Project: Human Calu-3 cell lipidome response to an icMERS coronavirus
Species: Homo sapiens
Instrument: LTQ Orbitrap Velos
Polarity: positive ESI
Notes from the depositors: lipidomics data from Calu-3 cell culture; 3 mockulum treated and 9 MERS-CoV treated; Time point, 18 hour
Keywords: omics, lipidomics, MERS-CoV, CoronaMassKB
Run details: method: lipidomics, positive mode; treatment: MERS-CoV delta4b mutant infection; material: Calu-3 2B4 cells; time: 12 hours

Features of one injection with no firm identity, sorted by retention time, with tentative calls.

add_spectrum(spectrum="F1", rt_sec=797, charge="1+", precursor=304.2626, mass=[304.264, 287.237, 269.227, 245.227, 212.238, 203.180, 189.164, 177.164, 175.148, 163.148, 149.133, 135.117, 121.101, 91.054], I=[100, 78, 26, 8, 17, 19, 22, 12, 14, 14, 11, 12, 12, 10], ion=["C20H34NO+ precursor", "C20H31O+ loss of NH3", "C20H29+ loss of H2O + NH3", "C18H29+ loss of C2H5NO", "C14H30N+ loss of C6H4O", "C15H23+", "C14H21+", "C13H21+", "C13H19+", "C12H19+", "C11H17+", "C10H15+", "C9H13+", "C7H7+"])
Interpretation: C20H34NO+; most likely C20H33NO as [M+H]+. No structure assigned.

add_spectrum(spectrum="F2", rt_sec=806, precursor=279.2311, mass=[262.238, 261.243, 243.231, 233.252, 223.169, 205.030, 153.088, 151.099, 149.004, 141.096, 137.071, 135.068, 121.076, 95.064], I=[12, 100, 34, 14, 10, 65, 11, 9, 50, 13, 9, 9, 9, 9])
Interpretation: Ion formula C18H31O2+; adduct and structure open. This scan alone may not settle the call. Some main peaks are unassigned, so the spectrum may be mixed.

add_spectrum(spectrum="F3", rt_sec=808, charge="1+", precursor=336.2501, mass=[336.251, 318.240, 220.131, 206.115, 165.113, 94.026], I=[15, 6, 100, 35, 3, 2], ion=["C18H35NNaO3+ precursor", "C18H33NNaO2+ loss of H2O", "C11H19NNaO2+", "C10H17NNaO2+", "", ""])
Interpretation: Ion formula probably C18H35NNaO3+. Another ion of the same compound would help confirm this.

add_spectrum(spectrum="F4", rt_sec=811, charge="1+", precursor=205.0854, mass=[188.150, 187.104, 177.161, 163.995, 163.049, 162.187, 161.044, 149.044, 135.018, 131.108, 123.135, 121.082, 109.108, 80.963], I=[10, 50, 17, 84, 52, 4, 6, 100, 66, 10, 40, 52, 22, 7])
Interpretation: Ion formula C12H13O3+; adduct and structure open. This scan alone may not settle the call. Some main peaks are unassigned, so the spectrum may be mixed.

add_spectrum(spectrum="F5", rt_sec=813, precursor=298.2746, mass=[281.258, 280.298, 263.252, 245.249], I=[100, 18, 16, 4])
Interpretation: Ion formula probably C18H36NO2+. This scan alone may not settle the call. Some main peaks are unassigned, so the spectrum may be mixed.

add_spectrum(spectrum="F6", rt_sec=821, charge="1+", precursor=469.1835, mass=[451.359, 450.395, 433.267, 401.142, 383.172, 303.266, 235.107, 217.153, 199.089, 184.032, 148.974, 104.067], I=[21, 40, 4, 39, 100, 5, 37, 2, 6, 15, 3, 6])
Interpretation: Ion formula probably C26H29O8+. This scan alone may not settle the call.

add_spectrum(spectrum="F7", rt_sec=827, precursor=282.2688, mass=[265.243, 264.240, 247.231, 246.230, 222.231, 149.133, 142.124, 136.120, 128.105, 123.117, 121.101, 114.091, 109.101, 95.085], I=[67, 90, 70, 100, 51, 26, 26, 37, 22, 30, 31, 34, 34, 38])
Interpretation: Losses from the precursor: NH3 to 265.243. No formula scored well. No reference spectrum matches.

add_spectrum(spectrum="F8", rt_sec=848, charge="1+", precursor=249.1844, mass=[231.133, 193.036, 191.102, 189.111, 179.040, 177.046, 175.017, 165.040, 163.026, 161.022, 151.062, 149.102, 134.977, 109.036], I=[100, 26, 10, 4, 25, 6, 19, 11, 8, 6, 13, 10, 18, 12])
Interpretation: Ion formula C16H25O2+; adduct and structure open. This scan alone may not settle the call. Some main peaks are unassigned, so the spectrum may be mixed.

add_spectrum(spectrum="F9", rt_sec=850, charge="1+", precursor=586.3145, mass=[475.251, 419.222, 325.179, 297.822, 195.036, 191.107, 177.113, 135.081, 133.086, 133.066, 128.954, 116.968, 107.049, 100.112], I=[4, 18, 4, 3, 55, 67, 4, 100, 5, 3, 4, 8, 6, 86], ion=["", "C27H31O4+", "", "", "", "C12H15O2+", "", "C9H11O+", "", "", "", "", "C7H7O+", "C6H14N+"])
Interpretation: Ion formula probably C36H44NO6+.
Ranked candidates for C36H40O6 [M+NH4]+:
- CC(C)(c1ccc(O)cc1)c1ccc(OCC(O)COc2ccc(C(C)(C)c3ccc(OCC4CO4)cc3)cc2)cc1: 30%
- not listed: 70%

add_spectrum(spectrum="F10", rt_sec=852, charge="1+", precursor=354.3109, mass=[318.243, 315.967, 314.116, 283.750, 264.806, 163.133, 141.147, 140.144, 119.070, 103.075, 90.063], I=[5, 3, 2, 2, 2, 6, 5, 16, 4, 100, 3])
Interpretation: Likely siloxane background ion. This scan alone may not settle the call.

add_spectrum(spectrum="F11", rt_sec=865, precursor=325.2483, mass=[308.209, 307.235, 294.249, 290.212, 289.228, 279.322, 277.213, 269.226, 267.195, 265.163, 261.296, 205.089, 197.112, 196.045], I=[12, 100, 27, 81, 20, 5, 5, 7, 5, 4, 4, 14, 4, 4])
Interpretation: Ion formula probably C18H33N2O3+.

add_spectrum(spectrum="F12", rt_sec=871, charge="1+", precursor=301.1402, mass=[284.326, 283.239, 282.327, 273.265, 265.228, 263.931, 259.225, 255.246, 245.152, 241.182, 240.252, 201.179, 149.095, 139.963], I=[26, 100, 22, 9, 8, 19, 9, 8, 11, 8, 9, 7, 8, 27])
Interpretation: Ion formula probably C16H22NaO4+. Some main peaks are unassigned, so the spectrum may be mixed.

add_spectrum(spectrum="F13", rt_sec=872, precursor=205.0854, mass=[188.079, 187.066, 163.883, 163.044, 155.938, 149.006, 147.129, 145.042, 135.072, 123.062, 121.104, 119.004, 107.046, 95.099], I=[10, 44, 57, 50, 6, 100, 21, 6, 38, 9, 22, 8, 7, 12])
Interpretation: Ion formula C12H13O3+; adduct and structure open. This scan alone may not settle the call. Some main peaks are unassigned, so the spectrum may be mixed.

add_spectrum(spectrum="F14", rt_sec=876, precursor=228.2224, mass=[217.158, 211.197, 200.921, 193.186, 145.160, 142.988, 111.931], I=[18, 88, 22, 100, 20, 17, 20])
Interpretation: Losses from the precursor: NH3 to 211.197, H2O + NH3 to 193.186. No formula scored well. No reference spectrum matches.

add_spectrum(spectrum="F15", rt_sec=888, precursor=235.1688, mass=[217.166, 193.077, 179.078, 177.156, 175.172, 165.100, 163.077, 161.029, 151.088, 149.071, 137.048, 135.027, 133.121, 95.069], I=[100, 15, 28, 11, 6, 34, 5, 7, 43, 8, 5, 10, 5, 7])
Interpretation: Ion formula C15H23O2+; adduct and structure open. This scan alone may not settle the call. Some main peaks are unassigned, so the spectrum may be mixed.

add_spectrum(spectrum="F16", rt_sec=888, precursor=347.2296, mass=[347.231, 329.221, 300.230, 273.158, 262.178, 248.163, 235.142, 234.147, 221.126, 220.131, 206.116, 202.120, 188.105, 174.089], I=[100, 2, 4, 2, 2, 11, 1, 20, 6, 20, 18, 1, 1, 2], ion=["C18H32N2NaO3+ precursor", "C18H30N2NaO2+ loss of H2O", "", "C14H22N2NaO2+ loss of C4H10O", "C14H25NNaO2+ loss of C4H7NO", "C13H23NNaO2+ loss of C5H9NO", "C11H20N2NaO2+", "C12H21NNaO2+", "C10H18N2NaO2+", "C11H19NNaO2+", "C10H17NNaO2+", "C11H17NNaO+", "C10H15NNaO+", "C9H13NNaO+"])
Interpretation: Ion formula probably C18H32N2NaO3+.

add_spectrum(spectrum="F17", rt_sec=895, charge="1+", precursor=397.3054, mass=[369.242, 341.176, 313.178, 309.240, 285.116, 251.197, 209.075, 149.133, 149.060, 135.081, 128.954, 121.101, 107.048, 100.112], I=[51, 11, 13, 31, 11, 13, 10, 13, 100, 39, 20, 12, 11, 77], ion=["", "", "", "", "", "C11H27N2O4+", "", "C11H17+", "C9H9O2+", "C9H11O+", "", "C9H13+", "", "C6H14N+"])
Interpretation: Ion formula probably C22H41N2O4+.
Ranked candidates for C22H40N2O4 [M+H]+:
- Cercainide, CCN(CC)CCOCC(COc1ccccc1OC)OCCN(CC)CC: 44%
- not listed: 56%

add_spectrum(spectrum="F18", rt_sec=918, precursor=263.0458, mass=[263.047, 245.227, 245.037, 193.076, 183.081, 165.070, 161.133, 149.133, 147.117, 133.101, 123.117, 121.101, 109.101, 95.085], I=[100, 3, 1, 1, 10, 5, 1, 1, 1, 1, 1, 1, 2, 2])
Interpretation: Losses from the precursor: H2O to 245.037, HPO3 to 183.081, H3PO4 to 165.070. No formula scored well. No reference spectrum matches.

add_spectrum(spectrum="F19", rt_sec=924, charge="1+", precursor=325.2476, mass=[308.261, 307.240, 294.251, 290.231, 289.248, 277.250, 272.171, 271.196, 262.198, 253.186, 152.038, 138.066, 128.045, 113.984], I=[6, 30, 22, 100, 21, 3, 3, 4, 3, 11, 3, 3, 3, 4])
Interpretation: Ion formula probably C18H33N2O3+. Some main peaks are unassigned, so the spectrum may be mixed.

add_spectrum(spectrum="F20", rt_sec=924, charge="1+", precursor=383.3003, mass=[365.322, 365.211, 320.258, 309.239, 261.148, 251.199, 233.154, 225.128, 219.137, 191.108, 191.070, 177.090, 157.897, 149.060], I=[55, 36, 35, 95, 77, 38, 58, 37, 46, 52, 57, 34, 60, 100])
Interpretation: No formula scored well. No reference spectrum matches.

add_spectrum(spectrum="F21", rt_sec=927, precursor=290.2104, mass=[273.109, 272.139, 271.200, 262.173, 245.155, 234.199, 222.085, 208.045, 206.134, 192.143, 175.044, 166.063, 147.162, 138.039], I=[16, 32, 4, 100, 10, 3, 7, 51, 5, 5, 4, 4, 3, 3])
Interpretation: Ion formula probably C18H28NO2+. Some main peaks are unassigned, so the spectrum may be mixed.

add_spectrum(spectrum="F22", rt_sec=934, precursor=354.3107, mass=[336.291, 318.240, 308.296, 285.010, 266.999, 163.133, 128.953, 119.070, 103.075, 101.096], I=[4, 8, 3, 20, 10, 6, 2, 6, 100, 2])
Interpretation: By mass alone: 119.070 C5H11O3+. Ranked ion formulas (unconfirmed): C20H40N3O2+ 0.16. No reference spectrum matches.

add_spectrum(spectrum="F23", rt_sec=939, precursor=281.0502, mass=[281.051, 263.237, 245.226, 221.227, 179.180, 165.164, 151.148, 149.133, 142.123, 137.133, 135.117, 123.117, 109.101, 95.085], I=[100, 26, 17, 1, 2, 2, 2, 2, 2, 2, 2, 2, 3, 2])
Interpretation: No formula scored well. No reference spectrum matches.

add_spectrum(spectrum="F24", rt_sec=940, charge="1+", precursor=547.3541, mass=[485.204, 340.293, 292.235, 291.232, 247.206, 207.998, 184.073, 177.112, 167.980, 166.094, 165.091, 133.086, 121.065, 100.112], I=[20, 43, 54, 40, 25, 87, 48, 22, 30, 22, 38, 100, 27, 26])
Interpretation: By mass alone: 133.086 C6H13O3+, 121.065 C8H9O+, 100.112 C6H14N+. Often a marker: 133.086 (polyethylene glycol unit); isomers are possible. No formula scored well. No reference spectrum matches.

add_spectrum(spectrum="F25", rt_sec=953, charge="1+", precursor=973.5842, mass=[531.263, 487.297, 431.235, 375.172, 319.109], I=[3, 6, 37, 100, 13], ion=["", "", "C25H36O4P+", "C21H28O4P+", "C17H20O4P+"])
Interpretation: Ion formula probably C58H87O8P2+.
Ranked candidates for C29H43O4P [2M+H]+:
- CC(C)(C)c1cc2c(c(C(C)(C)C)c1)OP(=O)(O)Oc1c(cc(C(C)(C)C)cc1C(C)(C)C)C2: 30%
- not listed: 70%

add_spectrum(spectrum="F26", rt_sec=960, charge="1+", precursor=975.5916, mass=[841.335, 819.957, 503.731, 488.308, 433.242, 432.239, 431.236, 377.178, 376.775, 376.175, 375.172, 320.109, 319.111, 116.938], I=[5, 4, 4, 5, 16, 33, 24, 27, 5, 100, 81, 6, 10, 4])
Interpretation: Ion formula probably C58H87O8P2+. The selected precursor is its M+2 isotope peak.

add_spectrum(spectrum="F27", rt_sec=996, charge="1+", precursor=479.1947, mass=[353.188, 338.277, 273.029, 243.018, 227.069, 211.052, 209.058, 195.042, 179.047, 159.021, 147.021, 127.016, 117.010, 104.107], I=[11, 11, 47, 23, 11, 19, 18, 10, 46, 10, 52, 93, 100, 12], ion=["C19H30O4P+", "", "C7H15O7P2+", "C6H13O6P2+", "", "C10H12O3P+", "C7H14O5P+", "C6H12O5P+", "C6H12O4P+", "C6H8O3P+", "C5H8O3P+", "C2H8O4P+", "", ""])
Interpretation: C21H37O8P2+; most likely C21H36O8P2 as [M+H]+. No structure assigned.
Ranked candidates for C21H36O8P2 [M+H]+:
- COP(=O)(OC)OCC1(CO)COP(Oc2ccc(C(C)(C)C)cc2C(C)(C)C)OC1 (in silico): 13%
- not listed: 87%

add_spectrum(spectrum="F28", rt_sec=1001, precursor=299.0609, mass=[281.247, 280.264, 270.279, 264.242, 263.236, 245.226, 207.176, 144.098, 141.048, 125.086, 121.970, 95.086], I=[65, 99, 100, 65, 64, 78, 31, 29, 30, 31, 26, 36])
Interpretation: Ion formula probably C20H12OP+. Possibly formed in the source.

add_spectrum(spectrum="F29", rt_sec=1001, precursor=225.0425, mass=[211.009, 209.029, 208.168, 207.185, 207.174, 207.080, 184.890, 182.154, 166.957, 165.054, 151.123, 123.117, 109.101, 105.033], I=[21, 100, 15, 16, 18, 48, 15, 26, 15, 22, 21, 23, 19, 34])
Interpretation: No formula scored well. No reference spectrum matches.
